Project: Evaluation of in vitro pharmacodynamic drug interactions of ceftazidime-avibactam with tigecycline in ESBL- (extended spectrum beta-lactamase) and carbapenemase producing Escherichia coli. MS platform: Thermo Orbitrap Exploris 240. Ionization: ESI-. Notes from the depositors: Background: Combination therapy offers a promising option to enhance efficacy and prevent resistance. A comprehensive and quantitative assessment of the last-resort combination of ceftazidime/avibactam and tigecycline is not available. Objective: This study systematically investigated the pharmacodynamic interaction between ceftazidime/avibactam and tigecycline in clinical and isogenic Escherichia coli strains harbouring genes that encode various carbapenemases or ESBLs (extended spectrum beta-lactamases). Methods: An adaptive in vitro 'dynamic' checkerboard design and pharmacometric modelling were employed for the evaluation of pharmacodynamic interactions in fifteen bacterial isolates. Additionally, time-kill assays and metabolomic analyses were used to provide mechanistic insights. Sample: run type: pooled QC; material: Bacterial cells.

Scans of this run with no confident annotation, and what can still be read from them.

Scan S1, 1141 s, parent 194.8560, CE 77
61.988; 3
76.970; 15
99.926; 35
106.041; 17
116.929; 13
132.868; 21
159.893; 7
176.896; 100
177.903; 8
Likely inorganic or metal-containing ion. (p = 0.80) The spectrum may be mixed.

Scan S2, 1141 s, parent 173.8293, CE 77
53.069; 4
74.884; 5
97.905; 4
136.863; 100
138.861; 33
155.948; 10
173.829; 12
Likely inorganic or metal-containing ion. (p = 0.80)

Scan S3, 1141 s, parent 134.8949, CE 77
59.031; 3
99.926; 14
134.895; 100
Likely inorganic or metal-containing ion. This scan alone may not settle the call. (p = 0.78) The spectrum may be mixed.

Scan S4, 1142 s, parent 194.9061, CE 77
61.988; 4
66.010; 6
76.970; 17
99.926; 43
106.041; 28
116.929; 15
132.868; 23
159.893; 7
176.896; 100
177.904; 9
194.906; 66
Likely inorganic or metal-containing ion. (p = 0.80)

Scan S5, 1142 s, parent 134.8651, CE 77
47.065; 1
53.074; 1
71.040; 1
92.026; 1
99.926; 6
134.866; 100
Likely inorganic or metal-containing ion. This scan alone may not settle the call. (p = 0.78) The spectrum may be mixed.

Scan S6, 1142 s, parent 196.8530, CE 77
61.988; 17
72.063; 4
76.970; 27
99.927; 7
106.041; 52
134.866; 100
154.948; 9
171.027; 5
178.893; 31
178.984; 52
Likely inorganic or metal-containing ion. (p = 0.80) The spectrum may be mixed.

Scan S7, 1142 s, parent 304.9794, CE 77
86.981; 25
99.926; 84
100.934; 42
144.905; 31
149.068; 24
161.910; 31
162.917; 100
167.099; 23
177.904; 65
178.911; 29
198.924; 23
Likely inorganic or metal-containing ion. (p = 0.80)

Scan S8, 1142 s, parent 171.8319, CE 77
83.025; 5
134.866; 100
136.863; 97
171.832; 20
Likely inorganic or metal-containing ion. This scan alone may not settle the call. (p = 0.78)

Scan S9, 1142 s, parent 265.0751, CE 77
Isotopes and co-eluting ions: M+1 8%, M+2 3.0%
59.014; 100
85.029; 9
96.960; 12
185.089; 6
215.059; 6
Ion formula C10H17O6S-; adduct and structure open. This scan alone may not settle the call. (p = 0.91).
Peaks: 59.014 C2H3O2-; 85.029 C4H5O2-; 96.960 HO4S-; 215.059 C6H15O6S- loss of C4H2

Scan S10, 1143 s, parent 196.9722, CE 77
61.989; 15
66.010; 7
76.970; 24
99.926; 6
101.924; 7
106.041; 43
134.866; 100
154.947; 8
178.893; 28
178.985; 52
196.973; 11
Likely inorganic or metal-containing ion. (p = 0.80) The spectrum may be mixed.

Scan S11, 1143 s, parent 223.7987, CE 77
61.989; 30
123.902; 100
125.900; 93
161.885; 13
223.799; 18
Likely inorganic or metal-containing ion. (p = 0.80)

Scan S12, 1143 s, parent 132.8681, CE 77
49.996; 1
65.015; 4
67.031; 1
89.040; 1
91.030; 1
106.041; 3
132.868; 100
Unassigned.

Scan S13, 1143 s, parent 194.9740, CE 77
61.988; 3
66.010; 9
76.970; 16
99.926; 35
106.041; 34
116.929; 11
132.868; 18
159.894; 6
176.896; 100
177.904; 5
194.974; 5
Likely inorganic or metal-containing ion. (p = 0.80) The spectrum may be mixed.

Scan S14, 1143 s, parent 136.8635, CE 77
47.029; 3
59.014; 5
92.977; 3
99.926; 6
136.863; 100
Likely inorganic or metal-containing ion. This scan alone may not settle the call. (p = 0.78)

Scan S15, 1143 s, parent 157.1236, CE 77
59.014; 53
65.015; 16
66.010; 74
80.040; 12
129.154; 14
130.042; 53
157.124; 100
Likely formula C9H18O2 ([M-H]-, ion C9H17O2-). The spectrum may be mixed.

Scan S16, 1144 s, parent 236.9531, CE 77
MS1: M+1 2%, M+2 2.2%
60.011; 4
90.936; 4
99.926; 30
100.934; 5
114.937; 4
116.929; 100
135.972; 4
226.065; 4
Likely inorganic or metal-containing ion. This scan alone may not settle the call. (p = 0.78)

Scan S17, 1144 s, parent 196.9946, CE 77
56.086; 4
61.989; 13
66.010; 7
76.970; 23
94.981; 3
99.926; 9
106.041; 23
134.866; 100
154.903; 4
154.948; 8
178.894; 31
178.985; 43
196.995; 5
Likely inorganic or metal-containing ion. (p = 0.80) The spectrum may be mixed.

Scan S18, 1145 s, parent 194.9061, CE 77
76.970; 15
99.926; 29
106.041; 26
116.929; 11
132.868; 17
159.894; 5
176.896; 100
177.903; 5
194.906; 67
Likely inorganic or metal-containing ion. (p = 0.80)

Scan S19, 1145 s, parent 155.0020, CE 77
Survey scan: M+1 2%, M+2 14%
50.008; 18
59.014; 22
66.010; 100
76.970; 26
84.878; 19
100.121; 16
Best ion formula, uncertain: C3H7O5S-. This scan alone may not settle the call.

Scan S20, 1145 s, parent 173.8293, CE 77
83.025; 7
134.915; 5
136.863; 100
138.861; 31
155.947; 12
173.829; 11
Likely inorganic or metal-containing ion. (p = 0.80)

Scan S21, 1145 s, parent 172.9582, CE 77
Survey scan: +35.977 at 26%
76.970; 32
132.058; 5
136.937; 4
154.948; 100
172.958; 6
Best ion formula, uncertain: C2H5O5S2-. This scan alone may not settle the call. (p = 0.84).
Peaks: 76.970 CHO2S- loss of CH4O3S; 136.937 C2HO3S2- loss of 2 H2O; 154.948 C2H3O4S2- loss of H2O; 172.958 precursor

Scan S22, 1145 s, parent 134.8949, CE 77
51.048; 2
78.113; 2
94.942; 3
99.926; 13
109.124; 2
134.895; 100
Likely inorganic or metal-containing ion. This scan alone may not settle the call. (p = 0.78) The spectrum may be mixed.
